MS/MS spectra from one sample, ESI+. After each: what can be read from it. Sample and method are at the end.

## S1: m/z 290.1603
59.0498	29 = C3H7O+
93.0701	12 = C7H9+
95.0856	15 = C7H11+
97.0650	65 = C6H9O+
99.0441	18 = C5H7O2+
101.0599	30 = C5H9O2+
109.0650	48 = C7H9O+
111.0807	38 = C7H11O+
113.0598	21 = C6H9O2+
115.0756	26 = C6H11O2+
121.1013	10 = C9H13+
123.0808	34
127.0758	19 = C7H11O2+
131.0706	62 = C6H11O3+
139.0759	14 = C8H11O2+
141.0912	10 = C8H13O2+
153.0911	11 = C9H13O2+
169.0862	100 = C9H13O3+
170.0895	31
193.1226	18 = C12H17O2+
211.1329	17 = C12H19O3+
239.1284	11
Likely formula C13H20O6 ([M+NH4]+, ion C13H24NO6+). Estimated probability 0.85. Eluted at 141 s.

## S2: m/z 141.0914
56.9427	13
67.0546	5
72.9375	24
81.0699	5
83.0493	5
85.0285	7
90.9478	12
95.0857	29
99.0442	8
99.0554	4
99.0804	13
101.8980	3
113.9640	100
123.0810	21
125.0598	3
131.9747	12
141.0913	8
Likely formula C8H12O2 ([M+H]+, ion C8H13O2+). Some main peaks are unassigned, so the spectrum may be mixed. Eluted at 143 s.

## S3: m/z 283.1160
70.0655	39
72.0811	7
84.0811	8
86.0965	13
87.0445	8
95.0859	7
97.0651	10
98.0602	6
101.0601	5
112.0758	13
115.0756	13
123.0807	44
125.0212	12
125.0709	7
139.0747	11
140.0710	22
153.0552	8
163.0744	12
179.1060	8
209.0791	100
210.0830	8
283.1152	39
Small ions: 140.0710 C7H10NO2+, 125.0709 C6H9N2O+, 115.0756 C6H11O2+, 112.0758 C6H10NO+, 101.0601 C5H9O2+, 98.0602 C5H8NO+, 97.0651 C6H9O+, 95.0859 C7H11+, 87.0445 C4H7O2+, 86.0965 C5H12N+, 84.0811 C5H10N+, 72.0811 C4H10N+, 70.0655 C4H8N+. Possible markers: 70.0655 (proline immonium). Eluted at 143 s.

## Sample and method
Organism or sample type: Homo sapiens
Instrument: Q Exactive
Sample: treatment: peroxymonosulfate bleaching; material: tooth crown (enamel and dentin); method: C18 LC-MS/MS positive mode DDA, Q Exactive
Data set: phase 3 300 human teeth samples
Tags: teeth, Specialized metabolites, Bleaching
